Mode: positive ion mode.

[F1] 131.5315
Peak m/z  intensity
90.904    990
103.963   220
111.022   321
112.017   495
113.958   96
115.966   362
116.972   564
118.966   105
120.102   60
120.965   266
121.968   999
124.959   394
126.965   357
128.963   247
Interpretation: Reads as inorganic or metal-containing ion. This scan alone may not settle the call. Confidence 0.66. Retention time: 10.0 min.

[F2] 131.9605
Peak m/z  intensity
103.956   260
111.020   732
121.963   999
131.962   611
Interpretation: Reads as inorganic or metal-containing ion. This scan alone may not settle the call. Confidence 0.78. Retention time: 9.9 min.

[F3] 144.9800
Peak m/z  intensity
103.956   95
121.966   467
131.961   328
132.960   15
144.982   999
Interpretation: Reads as inorganic or metal-containing ion. Confidence 0.80. Retention time: 9.9 min.

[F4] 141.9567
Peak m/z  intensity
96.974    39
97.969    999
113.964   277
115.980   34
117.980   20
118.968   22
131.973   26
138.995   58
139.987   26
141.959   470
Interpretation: Reads as inorganic or metal-containing ion. Confidence 0.80. Retention time: 10.0 min.

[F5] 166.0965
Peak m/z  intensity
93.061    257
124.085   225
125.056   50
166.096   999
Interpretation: The ion is C8H12N3O+. This scan alone may not settle the call. Retention time: 9.8 min.

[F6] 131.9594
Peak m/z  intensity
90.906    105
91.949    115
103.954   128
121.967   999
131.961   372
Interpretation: Reads as inorganic or metal-containing ion. This scan alone may not settle the call. Confidence 0.62. Retention time: 9.9 min.

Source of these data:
Sample origin: Homo sapiens
Instrument: maXis
Preparation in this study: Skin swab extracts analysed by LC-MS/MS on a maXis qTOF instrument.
Material: skin swab extract
Study: skin swabs
Repository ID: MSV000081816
